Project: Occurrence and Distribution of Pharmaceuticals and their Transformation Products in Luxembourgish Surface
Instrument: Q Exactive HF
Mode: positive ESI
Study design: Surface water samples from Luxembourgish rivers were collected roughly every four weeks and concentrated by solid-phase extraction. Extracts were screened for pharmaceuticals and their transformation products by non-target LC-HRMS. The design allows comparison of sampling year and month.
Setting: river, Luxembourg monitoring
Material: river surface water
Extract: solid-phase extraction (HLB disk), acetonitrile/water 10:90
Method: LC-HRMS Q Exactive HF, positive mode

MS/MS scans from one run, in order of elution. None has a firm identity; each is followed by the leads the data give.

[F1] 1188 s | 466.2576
{103.039, 0.15} C4H7O3+
{105.070, 1.00} C8H9+
{133.065, 0.05} C9H9O+
{135.080, 0.03}
{147.080, 0.06} C10H11O+
{149.096, 0.11} C10H13O+
{162.099, 0.02}
{177.091, 0.26} C11H13O2+
{195.102, 0.03}
{206.998, 0.03}
{209.132, 0.02}
{223.096, 0.02}
{241.107, 0.13} C12H17O5+
{251.143, 0.02}
{466.262, 0.02} C28H36NO5+ (precursor)
Assignment: Likely formula C28H32O5 ([M+NH4]+, ion C28H36NO5+). Confidence 0.86.

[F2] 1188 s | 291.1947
{57.070, 0.03} C4H9+
{69.070, 0.03} C5H9+
{71.085, 0.03} C5H11+
{81.070, 0.09} C6H9+
{83.013, 0.02} C4H3O2+
{83.085, 0.03} C6H11+
{89.060, 0.09}
{95.085, 0.08} C7H11+
{107.086, 0.02} C8H11+
{109.101, 0.05} C8H13+
{121.101, 0.04} C9H13+
{123.080, 0.03} C8H11O+
{123.116, 0.03} C9H15+
{125.059, 0.07} C7H9O2+
{133.101, 0.03} C10H13+
{135.117, 0.03} C10H15+
{137.132, 0.07} C10H17+
{139.039, 0.03} C7H7O3+
{147.117, 0.02} C11H15+
{151.096, 0.02}
{153.054, 0.11} C8H9O3+
{155.070, 0.04} C8H11O3+
{161.132, 0.03} C12H17+
{209.117, 0.06} C12H17O3+ (loss of C6H10)
{255.211, 0.02}
{273.184, 0.03} C18H25O2+ (loss of H2O)
{273.220, 0.03}
{291.194, 1.00} C18H27O3+ (precursor)
Assignment: Likely formula C18H26O3 ([M+H]+, ion C18H27O3+). Confidence 0.85.

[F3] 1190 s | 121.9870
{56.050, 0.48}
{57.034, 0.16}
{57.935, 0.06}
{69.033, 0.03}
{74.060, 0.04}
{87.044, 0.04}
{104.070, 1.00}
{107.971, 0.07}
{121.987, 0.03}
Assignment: Not annotated.

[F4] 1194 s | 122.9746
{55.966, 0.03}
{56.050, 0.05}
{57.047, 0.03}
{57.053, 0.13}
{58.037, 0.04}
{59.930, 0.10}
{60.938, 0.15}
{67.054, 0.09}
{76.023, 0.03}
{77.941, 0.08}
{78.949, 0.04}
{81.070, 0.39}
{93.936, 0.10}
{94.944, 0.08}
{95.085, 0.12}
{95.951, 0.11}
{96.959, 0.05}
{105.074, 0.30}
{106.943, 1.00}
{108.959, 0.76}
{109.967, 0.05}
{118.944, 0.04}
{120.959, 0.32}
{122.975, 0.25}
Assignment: Reads as inorganic or metal-containing ion. Confidence 0.80.

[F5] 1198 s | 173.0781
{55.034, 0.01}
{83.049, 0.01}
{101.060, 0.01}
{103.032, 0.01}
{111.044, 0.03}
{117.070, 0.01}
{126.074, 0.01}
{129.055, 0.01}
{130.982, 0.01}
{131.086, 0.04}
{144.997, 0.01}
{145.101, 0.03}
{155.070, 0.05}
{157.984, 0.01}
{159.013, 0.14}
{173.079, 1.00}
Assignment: Best ion formula, uncertain: C6H14NaO4+. Another ion of the same compound would help confirm this.

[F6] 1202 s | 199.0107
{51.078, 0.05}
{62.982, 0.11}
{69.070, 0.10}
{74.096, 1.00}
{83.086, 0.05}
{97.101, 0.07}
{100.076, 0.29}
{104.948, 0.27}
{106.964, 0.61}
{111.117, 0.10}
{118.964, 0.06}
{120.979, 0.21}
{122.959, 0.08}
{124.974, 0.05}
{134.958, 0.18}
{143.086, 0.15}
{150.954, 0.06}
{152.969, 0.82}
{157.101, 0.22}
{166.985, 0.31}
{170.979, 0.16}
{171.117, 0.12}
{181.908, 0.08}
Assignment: Reads as nickel adduct ion (NiC4H13O5+). Confidence 0.73.

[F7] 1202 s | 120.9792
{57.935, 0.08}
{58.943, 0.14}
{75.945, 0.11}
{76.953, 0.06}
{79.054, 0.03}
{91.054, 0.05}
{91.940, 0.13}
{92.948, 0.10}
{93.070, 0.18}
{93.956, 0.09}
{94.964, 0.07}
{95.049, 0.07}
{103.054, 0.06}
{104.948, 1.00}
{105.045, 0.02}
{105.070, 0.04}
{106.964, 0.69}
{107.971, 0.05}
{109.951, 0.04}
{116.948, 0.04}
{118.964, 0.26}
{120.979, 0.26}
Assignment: Reads as inorganic or metal-containing ion. Confidence 0.80.

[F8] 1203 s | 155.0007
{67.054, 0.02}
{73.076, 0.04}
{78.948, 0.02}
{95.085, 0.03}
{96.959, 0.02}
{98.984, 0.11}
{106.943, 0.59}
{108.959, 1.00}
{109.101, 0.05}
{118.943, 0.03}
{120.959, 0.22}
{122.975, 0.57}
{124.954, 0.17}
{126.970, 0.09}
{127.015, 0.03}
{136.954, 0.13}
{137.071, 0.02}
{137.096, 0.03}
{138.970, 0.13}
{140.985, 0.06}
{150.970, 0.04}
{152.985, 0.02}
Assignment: Losses from the precursor: CH4O to 122.975, C2H6O to 108.959.

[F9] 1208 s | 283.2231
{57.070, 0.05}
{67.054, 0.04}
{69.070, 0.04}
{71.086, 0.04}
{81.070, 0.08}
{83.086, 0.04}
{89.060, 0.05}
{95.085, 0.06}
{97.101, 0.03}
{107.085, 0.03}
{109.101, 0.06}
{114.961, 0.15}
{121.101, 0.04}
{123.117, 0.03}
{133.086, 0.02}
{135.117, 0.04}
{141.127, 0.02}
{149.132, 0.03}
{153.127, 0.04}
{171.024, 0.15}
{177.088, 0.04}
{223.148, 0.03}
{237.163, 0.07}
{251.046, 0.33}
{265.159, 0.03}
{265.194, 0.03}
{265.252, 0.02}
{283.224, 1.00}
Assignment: Fragments with one fitting formula: 89.060 C4H9O2+, 83.086 C6H11+, 81.070 C6H9+, 71.086 C5H11+, 69.070 C5H9+, 67.054 C5H7+, 57.070 C4H9+. Possible markers: 89.060 (polyethylene glycol unit).

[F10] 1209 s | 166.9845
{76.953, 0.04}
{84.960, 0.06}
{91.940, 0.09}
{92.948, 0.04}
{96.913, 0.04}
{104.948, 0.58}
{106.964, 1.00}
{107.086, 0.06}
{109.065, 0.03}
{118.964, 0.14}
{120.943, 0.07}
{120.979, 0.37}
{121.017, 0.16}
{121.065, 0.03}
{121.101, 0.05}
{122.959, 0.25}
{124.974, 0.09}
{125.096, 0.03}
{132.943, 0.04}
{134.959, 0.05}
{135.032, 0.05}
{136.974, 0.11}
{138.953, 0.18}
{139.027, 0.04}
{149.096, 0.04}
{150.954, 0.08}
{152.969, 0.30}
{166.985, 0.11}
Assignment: Reads as inorganic or metal-containing ion. Confidence 0.80.

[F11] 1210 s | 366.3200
{57.070, 0.27} C4H9+
{71.085, 0.29} C5H11+
{85.101, 0.28} C6H13+
{89.060, 0.44}
{95.045, 0.04}
{104.039, 0.05}
{122.922, 0.04}
{133.086, 0.27}
{151.096, 0.19} C6H15O4+
{195.123, 0.21} C8H19O5+
{207.015, 0.29}
{240.027, 1.00}
{284.294, 0.11} C18H38NO+ (loss of CH6O4)
Assignment: Composition C19H44NO5+; not identified further. Class: Organooxygen compounds. Confidence 0.94.

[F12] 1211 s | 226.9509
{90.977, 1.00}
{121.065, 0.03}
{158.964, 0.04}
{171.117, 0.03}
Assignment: Reads as salt cluster ion (C3HO4F3Na3+). Confidence 0.97.

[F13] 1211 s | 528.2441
{55.054, 0.07} C4H7+
{57.070, 0.27} C4H9+
{59.049, 0.04} C3H7O+
{67.054, 0.03}
{69.070, 0.44} C5H9+
{71.086, 0.13} C5H11+
{81.070, 0.03}
{83.085, 0.44} C6H11+
{85.101, 0.10} C6H13+
{87.044, 0.04} C4H7O2+
{89.060, 0.08}
{95.049, 0.07} C6H7O+
{97.101, 0.39} C7H13+
{109.101, 0.02}
{111.117, 0.35} C8H15+
{123.117, 0.03}
{125.132, 0.15} C9H17+
{133.086, 0.02}
{139.148, 0.08} C10H19+
{142.939, 0.03}
{145.154, 0.02}
{195.210, 0.05} C14H27+
{240.027, 1.00}
{241.783, 0.02}
{311.125, 0.08}
{417.403, 0.02}
Assignment: Best ion formula, uncertain: C26H42NO6S2+. Confidence 0.51.

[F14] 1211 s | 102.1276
{56.050, 0.01}
{57.070, 0.01} C4H9+ (loss of C2H7N)
{58.065, 0.09} C3H8N+ (loss of C3H8)
{60.044, 0.01}
{60.081, 0.01} C3H10N+ (loss of C3H6)
{72.081, 0.02} C4H10N+ (loss of C2H6)
{74.060, 0.07}
{74.096, 0.12} C4H12N+ (loss of C2H4)
{84.081, 0.01}
{85.028, 0.02}
{85.876, 0.01}
{90.030, 0.01}
{102.128, 1.00} C6H16N+ (precursor)
Assignment: [M+H]+ of C6H15N; best candidate, uncertain: Triethylamine, CCN(CC)CC. Class: Organonitrogen compounds. Confidence 0.55.
Possible structures for C6H15N [M+H]+ (probability): 0.55 Triethylamine, CCN(CC)CC; 0.45 not listed

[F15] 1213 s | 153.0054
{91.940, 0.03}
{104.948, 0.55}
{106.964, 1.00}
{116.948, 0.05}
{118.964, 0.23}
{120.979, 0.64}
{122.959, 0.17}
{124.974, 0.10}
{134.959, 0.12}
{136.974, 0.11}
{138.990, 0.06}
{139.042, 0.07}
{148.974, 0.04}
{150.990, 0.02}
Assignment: Reads as inorganic or metal-containing ion. Confidence 0.80.

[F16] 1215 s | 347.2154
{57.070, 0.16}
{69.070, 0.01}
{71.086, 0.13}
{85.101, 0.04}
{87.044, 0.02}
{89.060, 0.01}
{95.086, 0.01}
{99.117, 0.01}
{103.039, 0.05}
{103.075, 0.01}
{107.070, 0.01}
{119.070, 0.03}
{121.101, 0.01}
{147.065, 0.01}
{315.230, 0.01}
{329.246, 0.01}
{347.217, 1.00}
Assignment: Fragments with one fitting formula: 119.070 C5H11O3+, 107.070 C4H11O3+, 103.039 C4H7O3+, 87.044 C4H7O2+, 85.101 C6H13+, 71.086 C5H11+, 69.070 C5H9+, 57.070 C4H9+. Ranked ion formulas (unconfirmed): C16H31N2O6+ 0.12.

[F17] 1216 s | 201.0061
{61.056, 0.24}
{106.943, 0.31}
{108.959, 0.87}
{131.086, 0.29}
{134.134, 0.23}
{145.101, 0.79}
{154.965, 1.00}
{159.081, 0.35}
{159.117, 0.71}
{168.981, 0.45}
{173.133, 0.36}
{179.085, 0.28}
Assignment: Losses from the precursor: CH4O to 168.981, C2H6O to 154.965.

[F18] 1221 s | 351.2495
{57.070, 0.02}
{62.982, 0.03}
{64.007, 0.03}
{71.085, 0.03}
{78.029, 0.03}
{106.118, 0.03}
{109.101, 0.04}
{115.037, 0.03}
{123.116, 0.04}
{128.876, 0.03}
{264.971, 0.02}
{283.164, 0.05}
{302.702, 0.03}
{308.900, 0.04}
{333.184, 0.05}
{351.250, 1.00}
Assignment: Best ion formula, uncertain: C21H35O4+. Another ion of the same compound would help confirm this.

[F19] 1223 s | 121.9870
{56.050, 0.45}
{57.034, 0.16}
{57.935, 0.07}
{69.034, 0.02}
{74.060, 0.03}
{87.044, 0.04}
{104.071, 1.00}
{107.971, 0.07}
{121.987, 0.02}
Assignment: No annotation.
